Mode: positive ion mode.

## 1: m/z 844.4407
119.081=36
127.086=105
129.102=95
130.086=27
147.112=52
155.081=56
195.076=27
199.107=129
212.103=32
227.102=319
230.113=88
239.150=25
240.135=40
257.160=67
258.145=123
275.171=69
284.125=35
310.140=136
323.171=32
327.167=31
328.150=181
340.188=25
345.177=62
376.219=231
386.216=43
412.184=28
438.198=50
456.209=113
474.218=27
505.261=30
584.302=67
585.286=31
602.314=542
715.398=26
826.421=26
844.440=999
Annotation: Tentative composition C36H62N9O14+. (p = 0.68). Observed at 2.7 min.
Peaks:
  844.440 precursor
  715.398 C31H55N8O11+
  412.184 C18H22N9O3+
  345.177 C14H25N4O6+
  340.188 C17H22N7O+
  328.150 C14H22N3O6+
  310.140 C14H20N3O5+
  275.171 C11H23N4O4+
  258.145 C11H20N3O4+
  257.160 C11H21N4O3+
  240.135 C11H18N3O3+
  239.150 C11H19N4O2+
  230.113 C9H16N3O4+
  227.102 C10H15N2O4+
  212.103 C9H14N3O3+
  199.107 C9H15N2O3+
  195.076 C9H11N2O3+
  155.081 C7H11N2O2+
  147.112 C6H15N2O2+
  130.086 C6H12NO2+
  129.102 C6H13N2O+
  127.086 C6H11N2O+
  119.081 C4H11N2O2+

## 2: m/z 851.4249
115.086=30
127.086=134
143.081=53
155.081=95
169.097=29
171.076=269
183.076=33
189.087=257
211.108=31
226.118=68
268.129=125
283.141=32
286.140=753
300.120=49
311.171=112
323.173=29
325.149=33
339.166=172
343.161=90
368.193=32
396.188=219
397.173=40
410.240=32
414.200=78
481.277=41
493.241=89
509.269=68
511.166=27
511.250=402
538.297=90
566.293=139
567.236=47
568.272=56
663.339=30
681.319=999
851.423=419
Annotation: Small ions: 171.076 C7H11N2O3+, 155.081 C7H11N2O2+, 143.081 C6H11N2O2+, 127.086 C6H11N2O+. Observed at 2.7 min.

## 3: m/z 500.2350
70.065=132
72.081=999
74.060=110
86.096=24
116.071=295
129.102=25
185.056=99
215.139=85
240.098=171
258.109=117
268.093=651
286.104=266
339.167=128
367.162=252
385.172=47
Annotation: Tentative composition C21H34N5O9+. (p = 0.69). Observed at 2.7 min.
Peaks:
  385.172 C16H25N4O7+
  367.162 C16H23N4O6+
  339.167 C15H23N4O5+
  286.104 C11H16N3O6+
  268.093 C11H14N3O5+
  258.109 C10H16N3O5+
  240.098 C10H14N3O4+
  215.139 C10H19N2O3+
  185.056 C7H9N2O4+
  116.071 C5H10NO2+
  74.060 C3H8NO+
  72.081 C4H10N+
  70.065 C4H8N+

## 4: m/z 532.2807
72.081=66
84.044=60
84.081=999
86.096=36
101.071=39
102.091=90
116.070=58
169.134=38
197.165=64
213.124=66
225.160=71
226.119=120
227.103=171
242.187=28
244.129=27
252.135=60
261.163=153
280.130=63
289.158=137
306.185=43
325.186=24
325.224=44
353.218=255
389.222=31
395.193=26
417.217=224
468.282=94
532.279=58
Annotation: Small ions: 116.070 C5H10NO2+, 102.091 C5H12NO+, 84.081 C5H10N+, 84.044 C4H6NO+, 72.081 C4H10N+. Formula candidates: C31H38N3O5+ 0.30. Observed at 2.7 min.

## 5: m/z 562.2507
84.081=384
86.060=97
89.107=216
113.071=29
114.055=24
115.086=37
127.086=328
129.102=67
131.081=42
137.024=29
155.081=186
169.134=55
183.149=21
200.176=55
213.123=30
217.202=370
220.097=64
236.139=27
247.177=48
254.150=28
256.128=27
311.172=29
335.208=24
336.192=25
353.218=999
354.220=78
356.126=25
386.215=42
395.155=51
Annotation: Tentative composition C24H37N5NaO9+. Another ion of the same compound would help confirm this. (p = 0.63). Observed at 2.7 min.
Peaks:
  386.215 C17H33NNaO7+
  247.177 C10H23N4O3+
  220.097 C12H14NO3+
  217.202 C10H25N4O+
  200.176 C10H22N3O+
  169.134 C9H17N2O+
  155.081 C7H11N2O2+
  131.081 C5H11N2O2+
  129.102 C6H13N2O+
  127.086 C6H11N2O+
  89.107 C4H13N2+
  86.060 C4H8NO+
  84.081 C5H10N+

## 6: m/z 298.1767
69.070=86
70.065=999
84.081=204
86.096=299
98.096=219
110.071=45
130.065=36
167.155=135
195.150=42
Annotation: Ion C14H24N3O4+, likely [M+H]+ of C14H23N3O4; structure open. (p = 0.77). Observed at 2.8 min.
Peaks:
  195.150 C11H19N2O+
  167.155 C10H19N2+
  110.071 C5H8N3+
  98.096 C6H12N+
  86.096 C5H12N+
  84.081 C5H10N+
  70.065 C4H8N+
  69.070 C5H9+

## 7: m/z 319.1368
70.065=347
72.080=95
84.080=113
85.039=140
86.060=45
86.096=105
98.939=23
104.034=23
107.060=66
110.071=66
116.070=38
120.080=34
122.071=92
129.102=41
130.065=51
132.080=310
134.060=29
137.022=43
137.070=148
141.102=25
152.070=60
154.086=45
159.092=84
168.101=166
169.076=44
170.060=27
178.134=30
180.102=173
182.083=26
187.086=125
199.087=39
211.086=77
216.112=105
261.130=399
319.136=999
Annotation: Small ions: 159.092 C10H11N2+, 154.086 C8H12NO2+, 152.070 C8H10NO2+, 141.102 C7H13N2O+, 137.070 C7H9N2O+, 132.080 C9H10N+, 130.065 C9H8N+, 129.102 C6H13N2O+, 122.071 C6H8N3+, 116.070 C5H10NO2+, 110.071 C5H8N3+, 104.034 C3H6NO3+, 86.096 C5H12N+, 86.060 C4H8NO+, 85.039 C3H5N2O+, 84.080 C5H10N+, 72.080 C4H10N+, 70.065 C4H8N+. Observed at 2.8 min.

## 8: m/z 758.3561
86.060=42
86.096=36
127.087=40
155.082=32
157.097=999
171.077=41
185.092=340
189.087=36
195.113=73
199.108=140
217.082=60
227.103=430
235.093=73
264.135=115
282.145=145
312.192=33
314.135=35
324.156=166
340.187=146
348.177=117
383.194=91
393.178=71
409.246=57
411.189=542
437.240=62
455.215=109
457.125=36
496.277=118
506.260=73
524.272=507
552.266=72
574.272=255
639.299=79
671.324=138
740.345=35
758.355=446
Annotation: Tentative composition C32H52N7O14+. (p = 0.68). Observed at 2.8 min.
Peaks:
  758.355 precursor
  671.324 C29H47N6O12+
  574.272 C24H40N5O11+
  524.272 C24H38N5O8+
  496.277 C23H38N5O7+
  437.240 C21H33N4O6+
  264.135 C13H18N3O3+
  199.108 C9H15N2O3+
  195.113 C10H15N2O2+
  185.092 C8H13N2O3+
  171.077 C7H11N2O3+
  157.097 C7H13N2O2+
  127.087 C6H11N2O+
  86.060 C4H8NO+

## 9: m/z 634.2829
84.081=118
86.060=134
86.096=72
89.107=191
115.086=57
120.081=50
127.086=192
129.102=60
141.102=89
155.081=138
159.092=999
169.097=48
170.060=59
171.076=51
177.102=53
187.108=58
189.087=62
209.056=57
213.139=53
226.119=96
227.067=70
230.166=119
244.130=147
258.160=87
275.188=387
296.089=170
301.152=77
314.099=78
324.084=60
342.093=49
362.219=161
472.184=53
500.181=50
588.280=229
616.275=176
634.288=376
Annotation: Ion C28H40N7O10+, likely [M+H]+ of C28H39N7O10; structure open. (p = 0.78). Observed at 2.8 min.
Peaks:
  634.288 precursor
  324.084 C14H10N7O3+
  314.099 C13H12N7O3+
  296.089 C13H10N7O2+
  275.188 C17H25NO2+•
  258.160 C15H20N3O+
  230.166 C14H20N3+
  226.119 C10H16N3O3+
  213.139 C14H17N2+
  187.108 C8H15N2O3+
  177.102 C10H13N2O+
  171.076 C7H11N2O3+
  170.060 C11H8NO+
  169.097 C8H13N2O2+
  159.092 C10H11N2+
  155.081 C7H11N2O2+
  141.102 C7H13N2O+
  129.102 C6H13N2O+
  127.086 C6H11N2O+
  120.081 C8H10N+
  115.086 C5H11N2O+
  89.107 C4H13N2+
  86.096 C5H12N+
  86.060 C4H8NO+
  84.081 C5H10N+

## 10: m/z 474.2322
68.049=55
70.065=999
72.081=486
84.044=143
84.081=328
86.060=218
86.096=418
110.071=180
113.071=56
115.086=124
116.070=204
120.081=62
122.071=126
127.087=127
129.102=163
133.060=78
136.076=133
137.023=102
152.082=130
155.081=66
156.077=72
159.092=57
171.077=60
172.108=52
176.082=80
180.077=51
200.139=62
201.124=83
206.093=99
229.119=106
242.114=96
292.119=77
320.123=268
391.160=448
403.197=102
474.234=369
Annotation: Small ions: 172.108 C7H14N3O2+, 171.077 C7H11N2O3+, 156.077 C6H10N3O2+, 155.081 C7H11N2O2+, 152.082 C7H10N3O+, 136.076 C8H10NO+, 129.102 C6H13N2O+, 127.087 C6H11N2O+, 122.071 C6H8N3+, 120.081 C8H10N+, 116.070 C5H10NO2+, 115.086 C5H11N2O+, 113.071 C5H9N2O+, 110.071 C5H8N3+, 86.096 C5H12N+, 86.060 C4H8NO+, 84.081 C5H10N+, 84.044 C4H6NO+, 72.081 C4H10N+, 70.065 C4H8N+, 68.049 C4H6N+. Observed at 2.8 min.

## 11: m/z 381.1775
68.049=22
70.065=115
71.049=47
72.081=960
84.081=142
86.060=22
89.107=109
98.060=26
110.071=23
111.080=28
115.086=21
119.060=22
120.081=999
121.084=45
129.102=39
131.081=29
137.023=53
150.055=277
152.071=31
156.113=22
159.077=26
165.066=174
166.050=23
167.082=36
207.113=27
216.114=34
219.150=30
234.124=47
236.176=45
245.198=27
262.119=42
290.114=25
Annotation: Small ions: 120.081 C8H10N+, 89.107 C4H13N2+, 84.081 C5H10N+, 72.081 C4H10N+, 70.065 C4H8N+. Formula candidates: C17H25N4O6+ 0.49. Observed at 2.8 min.

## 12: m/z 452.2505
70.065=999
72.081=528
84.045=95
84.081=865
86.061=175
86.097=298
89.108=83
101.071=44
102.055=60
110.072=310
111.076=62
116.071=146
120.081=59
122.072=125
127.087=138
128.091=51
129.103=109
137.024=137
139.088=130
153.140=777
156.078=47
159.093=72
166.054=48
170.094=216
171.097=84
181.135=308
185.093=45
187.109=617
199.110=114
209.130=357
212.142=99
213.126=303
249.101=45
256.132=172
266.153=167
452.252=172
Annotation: Tentative composition C21H34N5O6+. (p = 0.52). Observed at 2.8 min.
Peaks:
  452.252 precursor
  266.153 C18H20NO+
  256.132 C14H16N4O+•
  213.126 C13H15N3+•
  199.110 C12H13N3+•
  187.109 C11H13N3+•
  127.087 C6H11N2O+
  122.072 C6H8N3+
  120.081 C8H10N+
  116.071 C5H10NO2+
  110.072 C5H8N3+
  102.055 C4H8NO2+
  101.071 C4H9N2O+
  89.108 C4H13N2+
  86.097 C5H12N+
  86.061 C4H8NO+
  84.081 C5H10N+
  84.045 C4H6NO+
  72.081 C4H10N+
  70.065 C4H8N+

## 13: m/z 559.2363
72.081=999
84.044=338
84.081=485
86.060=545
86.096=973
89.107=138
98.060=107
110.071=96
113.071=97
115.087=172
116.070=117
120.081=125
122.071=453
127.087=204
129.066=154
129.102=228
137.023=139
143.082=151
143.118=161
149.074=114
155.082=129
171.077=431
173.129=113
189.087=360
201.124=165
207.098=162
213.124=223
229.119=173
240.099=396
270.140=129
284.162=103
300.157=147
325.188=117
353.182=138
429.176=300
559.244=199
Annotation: Ion C23H39N6O6S2+, likely [M+H]+ of C23H38N6O6S2; structure open. This scan alone may not settle the call. (p = 0.77). Observed at 2.8 min.
Peaks:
  325.188 C15H25N4O4+
  300.157 C14H26N3S2+
  270.140 C7H20N5O6+
  213.124 C10H17N2O3+
  201.124 C9H17N2O3+
  189.087 C7H13N2O4+
  173.129 C8H17N2O2+
  171.077 C7H11N2O3+
  155.082 C7H11N2O2+
  149.074 C5H13N2OS+
  143.118 C7H15N2O+
  143.082 C6H11N2O2+
  137.023 C7H5O3+
  129.102 C6H13N2O+
  129.066 C5H9N2O2+
  127.087 C6H11N2O+
  122.071 C6H8N3+
  120.081 C8H10N+
  116.070 C5H10NO2+
  115.087 C5H11N2O+
  113.071 C5H9N2O+
  110.071 C5H8N3+
  98.060 C5H8NO+
  89.107 C4H13N2+
  86.096 C5H12N+
  86.060 C4H8NO+
  84.081 C5H10N+
  84.044 C4H6NO+
  72.081 C4H10N+

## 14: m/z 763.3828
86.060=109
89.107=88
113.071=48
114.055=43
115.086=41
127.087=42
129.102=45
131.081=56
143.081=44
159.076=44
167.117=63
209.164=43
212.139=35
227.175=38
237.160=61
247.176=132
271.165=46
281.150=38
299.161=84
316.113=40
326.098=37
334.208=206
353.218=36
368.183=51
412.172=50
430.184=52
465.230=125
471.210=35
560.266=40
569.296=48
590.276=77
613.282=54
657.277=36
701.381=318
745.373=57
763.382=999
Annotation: Small ions: 159.076 C6H11N2O3+, 143.081 C6H11N2O2+, 131.081 C5H11N2O2+, 127.087 C6H11N2O+, 115.086 C5H11N2O+, 114.055 C5H8NO2+, 113.071 C5H9N2O+, 89.107 C4H13N2+, 86.060 C4H8NO+. Observed at 2.8 min.

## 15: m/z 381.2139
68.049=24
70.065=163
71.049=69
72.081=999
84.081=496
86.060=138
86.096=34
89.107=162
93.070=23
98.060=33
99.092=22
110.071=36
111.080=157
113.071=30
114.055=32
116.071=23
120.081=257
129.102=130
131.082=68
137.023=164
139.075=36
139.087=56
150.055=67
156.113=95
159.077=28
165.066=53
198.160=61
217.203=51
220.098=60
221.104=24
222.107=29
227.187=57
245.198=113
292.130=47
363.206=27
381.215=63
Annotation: Tentative composition C18H29N4O5+. Another ion of the same compound would help confirm this. (p = 0.70). Observed at 2.8 min.
Peaks:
  381.215 precursor
  227.187 C11H23N4O+
  217.203 C10H25N4O+
  198.160 C10H20N3O+
  165.066 C8H9N2O2+
  156.113 C7H14N3O+
  150.055 C8H8NO2+
  139.087 C7H11N2O+
  137.023 C7H5O3+
  131.082 C5H11N2O2+
  129.102 C6H13N2O+
  120.081 C8H10N+
  111.080 C7H11O+
  89.107 C4H13N2+
  86.060 C4H8NO+
  84.081 C5H10N+
  72.081 C4H10N+
  71.049 C4H7O+
  70.065 C4H8N+

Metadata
Sample origin: Burkholderia
Instrument: Orbitrap ID-X
Preparation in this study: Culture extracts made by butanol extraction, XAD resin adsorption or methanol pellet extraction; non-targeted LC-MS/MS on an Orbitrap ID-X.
Method: Orbitrap ID-X LC-MS/MS
Medium: M9
Extract: XAD resin
Dataset: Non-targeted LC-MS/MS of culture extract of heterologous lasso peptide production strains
